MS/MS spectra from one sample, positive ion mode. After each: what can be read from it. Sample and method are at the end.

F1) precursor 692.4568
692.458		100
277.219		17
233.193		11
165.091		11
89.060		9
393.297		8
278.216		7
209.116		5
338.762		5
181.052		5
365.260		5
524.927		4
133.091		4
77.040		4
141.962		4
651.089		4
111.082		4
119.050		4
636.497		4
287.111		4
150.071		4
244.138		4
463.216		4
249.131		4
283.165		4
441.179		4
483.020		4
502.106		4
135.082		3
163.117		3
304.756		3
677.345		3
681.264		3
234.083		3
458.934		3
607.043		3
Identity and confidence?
Best ion formula, uncertain: C35H66NO12+. This spectrum alone may not be enough to confirm it. It comes off at 556 s.

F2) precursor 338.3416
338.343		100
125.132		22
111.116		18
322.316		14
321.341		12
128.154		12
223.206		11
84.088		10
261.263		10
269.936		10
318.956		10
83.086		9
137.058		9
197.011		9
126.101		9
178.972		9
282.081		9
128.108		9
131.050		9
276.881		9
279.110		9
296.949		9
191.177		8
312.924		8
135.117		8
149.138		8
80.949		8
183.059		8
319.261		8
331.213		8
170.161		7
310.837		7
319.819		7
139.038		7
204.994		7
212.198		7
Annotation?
Ion formula C22H44NO+; adduct and structure open. This scan alone may not settle the call. It comes off at 556 s.

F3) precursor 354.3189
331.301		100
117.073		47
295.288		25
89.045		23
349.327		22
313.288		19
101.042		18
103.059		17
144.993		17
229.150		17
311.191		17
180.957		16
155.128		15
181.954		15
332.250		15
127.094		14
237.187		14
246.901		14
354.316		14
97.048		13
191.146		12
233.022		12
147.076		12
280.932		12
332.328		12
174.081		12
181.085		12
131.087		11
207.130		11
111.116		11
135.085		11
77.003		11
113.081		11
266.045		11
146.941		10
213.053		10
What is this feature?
No confident formula. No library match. It comes off at 559 s.

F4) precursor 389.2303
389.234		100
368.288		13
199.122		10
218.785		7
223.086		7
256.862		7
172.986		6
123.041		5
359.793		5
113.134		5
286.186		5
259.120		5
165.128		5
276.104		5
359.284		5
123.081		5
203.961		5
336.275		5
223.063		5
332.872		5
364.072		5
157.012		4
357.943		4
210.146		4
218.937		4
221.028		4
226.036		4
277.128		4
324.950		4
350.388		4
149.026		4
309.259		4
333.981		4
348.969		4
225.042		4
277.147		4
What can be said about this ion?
No confident formula. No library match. It comes off at 572 s.

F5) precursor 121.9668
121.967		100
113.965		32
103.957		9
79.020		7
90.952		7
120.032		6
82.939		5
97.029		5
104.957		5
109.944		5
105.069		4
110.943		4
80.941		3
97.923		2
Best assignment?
Likely inorganic or metal-containing ion. Confidence 0.65. It comes off at 578 s.

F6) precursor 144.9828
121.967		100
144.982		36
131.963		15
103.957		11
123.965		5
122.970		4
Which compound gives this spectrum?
Best ion formula, uncertain: C5H2N2NaS+. This spectrum alone may not be enough to confirm it. Some main peaks are unassigned, so the spectrum may be mixed. It comes off at 587 s.

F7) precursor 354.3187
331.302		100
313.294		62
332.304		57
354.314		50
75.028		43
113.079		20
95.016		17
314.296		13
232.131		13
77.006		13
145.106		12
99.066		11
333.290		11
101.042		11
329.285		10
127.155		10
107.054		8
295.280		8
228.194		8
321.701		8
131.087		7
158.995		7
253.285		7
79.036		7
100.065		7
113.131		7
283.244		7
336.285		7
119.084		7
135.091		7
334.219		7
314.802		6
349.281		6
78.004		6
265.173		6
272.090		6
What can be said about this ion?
No confident formula. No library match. It comes off at 588 s.

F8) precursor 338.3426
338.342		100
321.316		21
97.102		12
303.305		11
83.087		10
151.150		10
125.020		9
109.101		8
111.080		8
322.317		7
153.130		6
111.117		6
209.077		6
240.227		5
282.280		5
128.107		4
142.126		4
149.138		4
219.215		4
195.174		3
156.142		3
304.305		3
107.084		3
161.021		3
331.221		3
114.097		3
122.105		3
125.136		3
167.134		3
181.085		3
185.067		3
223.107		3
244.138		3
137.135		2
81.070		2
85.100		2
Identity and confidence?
Likely the lipid FA 22:1 amide (C22H43NO, [M+H]+). It comes off at 592 s.

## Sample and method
Acquired on: maXis 4G
Run type: blank
Data set: Nobel twin study blood plasma
MassIVE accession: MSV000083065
